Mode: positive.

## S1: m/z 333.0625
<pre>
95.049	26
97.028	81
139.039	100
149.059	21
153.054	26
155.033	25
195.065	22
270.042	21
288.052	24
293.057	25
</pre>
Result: Likely calcium adduct ion: CaC15H17O6+. tR 1.5 min.

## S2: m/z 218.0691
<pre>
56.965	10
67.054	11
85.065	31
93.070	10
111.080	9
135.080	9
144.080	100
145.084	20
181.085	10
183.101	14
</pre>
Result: Low-mass fragments fit 144.080 C10H10N+, 111.080 C7H11O+, 85.065 C5H9O+, 67.054 C5H7+. No formula scored well. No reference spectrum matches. tR 1.6 min.

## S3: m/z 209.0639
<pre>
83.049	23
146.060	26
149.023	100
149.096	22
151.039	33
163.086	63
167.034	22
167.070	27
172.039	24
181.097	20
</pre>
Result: Low-mass fragments fit 149.096 C10H13O+, 83.049 C5H7O+. No formula scored well. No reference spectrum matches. tR 1.6 min.

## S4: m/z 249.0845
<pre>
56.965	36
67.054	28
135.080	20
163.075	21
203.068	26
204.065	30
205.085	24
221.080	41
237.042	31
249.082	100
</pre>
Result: Low-mass fragments fit 67.054 C5H7+. No formula scored well. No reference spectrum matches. tR 1.6 min.

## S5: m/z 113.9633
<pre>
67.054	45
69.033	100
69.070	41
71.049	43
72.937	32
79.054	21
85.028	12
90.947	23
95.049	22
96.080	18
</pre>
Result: No formula scored well. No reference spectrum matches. tR 1.8 min.

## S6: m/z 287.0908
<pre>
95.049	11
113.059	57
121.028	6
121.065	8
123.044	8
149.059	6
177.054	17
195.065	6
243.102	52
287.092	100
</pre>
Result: Neutral losses: CO2 to 243.102. Low-mass fragments fit 123.044 C7H7O2+, 121.065 C8H9O+, 113.059 C6H9O2+, 95.049 C6H7O+. No formula scored well. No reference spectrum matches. tR 1.9 min.

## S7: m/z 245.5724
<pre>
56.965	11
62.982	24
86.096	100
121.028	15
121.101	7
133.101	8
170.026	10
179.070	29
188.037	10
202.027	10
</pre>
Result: No formula scored well. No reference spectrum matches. tR 2.0 min.

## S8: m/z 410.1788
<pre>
79.054	25 <C6H7+>
95.049	100 <C6H7O+>
105.070	27 <C8H9+>
107.049	28 <C7H7O+>
119.049	62 <C8H7O+>
123.080	32 <C8H11O+>
133.064	25 <C9H9O+>
151.075	17 <C9H11O2+>
161.059	24 <C10H9O2+>
179.070	27 <C10H11O3+>
</pre>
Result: Best ion formula, uncertain: C20H28NO8+. tR 2.2 min.
Possible structures for C20H24O8 [M+NH4]+ (probability): Vermiculine, CC(=O)CC1CCC(=O)C=CC(=O)OC(CC(C)=O)CCC(=O)C=CC(=O)O1 20% | Vermiculinic acid, CC(=O)C=CCCC(=O)C=CC(=O)OC(CCC(=O)C=CC(=O)O)CC(C)=O 13% | not listed 67%

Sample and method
Organism: Alternaria
MS platform: Q Exactive
Study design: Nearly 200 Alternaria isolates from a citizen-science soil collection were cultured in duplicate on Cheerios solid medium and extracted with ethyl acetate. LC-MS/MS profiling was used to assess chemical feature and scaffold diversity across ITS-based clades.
Time: 3 weeks
Extract: ethyl acetate
Method: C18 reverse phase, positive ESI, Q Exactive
Material: fungal culture extract
Title: Chemical and Genetic Fungal Diversity
Keywords: LCMS, ALTERNARIA
